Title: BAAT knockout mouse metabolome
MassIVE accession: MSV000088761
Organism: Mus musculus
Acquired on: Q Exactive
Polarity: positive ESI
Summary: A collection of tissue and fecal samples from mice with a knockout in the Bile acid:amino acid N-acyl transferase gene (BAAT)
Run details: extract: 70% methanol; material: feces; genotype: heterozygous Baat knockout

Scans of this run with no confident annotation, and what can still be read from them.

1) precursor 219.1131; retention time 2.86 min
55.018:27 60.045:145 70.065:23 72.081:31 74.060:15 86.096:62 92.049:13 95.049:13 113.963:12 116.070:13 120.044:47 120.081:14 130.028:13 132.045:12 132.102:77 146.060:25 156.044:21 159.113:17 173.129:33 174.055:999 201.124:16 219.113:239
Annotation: Best ion formula, uncertain: C12H15N2O2+. Another ion of the same compound would help confirm this.
Annotated peaks: 60.045 C2H6NO+; 120.044 C7H6NO+ (C5H9NO lost); 174.055 C10H8NO2+ (C2H7N lost); 219.113 C12H15N2O2+ (precursor)

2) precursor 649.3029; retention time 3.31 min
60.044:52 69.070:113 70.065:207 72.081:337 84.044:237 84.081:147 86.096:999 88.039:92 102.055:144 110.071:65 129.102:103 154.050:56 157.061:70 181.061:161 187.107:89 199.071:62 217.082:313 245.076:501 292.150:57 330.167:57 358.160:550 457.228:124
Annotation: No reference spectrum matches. No formula scored well. Fragments with one fitting formula: 157.061 C6H9N2O3+, 154.050 C7H8NO3+, 129.102 C6H13N2O+, 110.071 C5H8N3+, 102.055 C4H8NO2+, 88.039 C3H6NO2+, 86.096 C5H12N+, 84.081 C5H10N+, 84.044 C4H6NO+, 72.081 C4H10N+, 70.065 C4H8N+, 69.070 C5H9+, 60.044 C2H6NO+. Often a marker: 86.096 (leucine or isoleucine immonium), 84.044 (glutamate or glutamine fragment), 70.065 (proline immonium); isomers are possible.

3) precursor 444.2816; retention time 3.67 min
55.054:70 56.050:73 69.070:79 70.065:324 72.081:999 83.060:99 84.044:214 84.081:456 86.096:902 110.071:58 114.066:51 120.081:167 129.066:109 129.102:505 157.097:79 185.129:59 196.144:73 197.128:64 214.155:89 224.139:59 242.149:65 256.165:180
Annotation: Ion C20H38N5O6+, likely [M+H]+ of C20H37N5O6; structure open.
Annotated peaks: 55.054 C4H7+; 56.050 C3H6N+; 69.070 C5H9+; 70.065 C4H8N+; 72.081 C4H10N+; 83.060 C4H7N2+; 84.044 C4H6NO+; 84.081 C5H10N+; 86.096 C5H12N+; 110.071 C5H8N3+; 114.066 C4H8N3O+; 120.081 C8H10N+; 129.066 C5H9N2O2+; 129.102 C6H13N2O+; 157.097 C7H13N2O2+; 185.129 C9H17N2O2+; 196.144 C10H18N3O+; 197.128 C10H17N2O2+; 214.155 C10H20N3O2+; 224.139 C11H18N3O2+; 242.149 C11H20N3O3+; 256.165 C12H22N3O3+

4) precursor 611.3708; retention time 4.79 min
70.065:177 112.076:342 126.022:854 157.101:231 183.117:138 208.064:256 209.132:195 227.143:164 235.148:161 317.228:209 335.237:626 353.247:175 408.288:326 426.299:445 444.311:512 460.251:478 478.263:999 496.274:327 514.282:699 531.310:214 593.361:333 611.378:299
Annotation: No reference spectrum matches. No formula scored well. Precursor loses H2O to 593.361. Fragments with one fitting formula: 157.101 C12H13+, 112.076 C6H10NO+, 70.065 C4H8N+. Often a marker: 70.065 (proline immonium); isomers are possible.

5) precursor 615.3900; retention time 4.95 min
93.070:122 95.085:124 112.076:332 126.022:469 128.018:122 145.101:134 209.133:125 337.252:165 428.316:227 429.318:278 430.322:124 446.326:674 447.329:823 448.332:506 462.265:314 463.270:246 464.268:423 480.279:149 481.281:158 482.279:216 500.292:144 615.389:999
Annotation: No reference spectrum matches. No formula scored well. Fragments with one fitting formula: 145.101 C11H13+, 112.076 C6H10NO+, 95.085 C7H11+, 93.070 C7H9+.

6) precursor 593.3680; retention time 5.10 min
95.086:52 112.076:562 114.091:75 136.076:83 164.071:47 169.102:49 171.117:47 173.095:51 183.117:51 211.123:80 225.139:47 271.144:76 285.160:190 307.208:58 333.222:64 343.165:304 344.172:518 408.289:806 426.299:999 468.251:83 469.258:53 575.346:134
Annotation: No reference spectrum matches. No formula scored well. Fragments with one fitting formula: 136.076 C8H10NO+, 114.091 C6H12NO+, 112.076 C6H10NO+, 95.086 C7H11+.

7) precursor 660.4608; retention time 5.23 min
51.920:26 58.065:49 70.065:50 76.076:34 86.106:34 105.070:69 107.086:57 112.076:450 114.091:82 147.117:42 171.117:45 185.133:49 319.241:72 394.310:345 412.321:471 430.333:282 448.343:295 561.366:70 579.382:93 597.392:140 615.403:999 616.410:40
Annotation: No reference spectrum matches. Formula candidates: C42H62NO5+, score 0.32. Precursor loses C2H7N to 615.403. Fragments with one fitting formula: 114.091 C6H12NO+, 112.076 C6H10NO+, 107.086 C8H11+, 105.070 C8H9+, 70.065 C4H8N+.

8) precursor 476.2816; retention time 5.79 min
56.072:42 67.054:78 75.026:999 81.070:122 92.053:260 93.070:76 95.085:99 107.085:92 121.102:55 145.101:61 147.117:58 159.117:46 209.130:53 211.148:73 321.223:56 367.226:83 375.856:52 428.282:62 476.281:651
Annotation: Ion C27H42NO4S+, likely [M+H]+ of C27H41NO4S; structure open. Likely class: Steroids and steroid derivatives.
Chance of each structure for C27H41NO4S [M+H]+: CSCCNC(=O)CCC(C)C1CCC2C3CC(=O)C4CC(=O)CCC4(C)C3CC(=O)C12C (in silico): 17%; CSCCNC(=O)CCC(C)C1CCC2C3C(=O)CC4CC(=O)CCC4(C)C3CC(=O)C12C (in silico): 6%; something else: 77%
Annotated peaks: 67.054 C5H7+; 75.026 C3H7S+; 81.070 C6H9+; 92.053 C3H10NS+; 93.070 C7H9+; 95.085 C7H11+; 107.085 C8H11+; 121.102 C9H13+; 145.101 C11H13+; 147.117 C11H15+; 159.117 C12H15+; 211.148 C16H19+; 367.226 C24H31O3+; 476.281 C27H42NO4S+ (precursor)
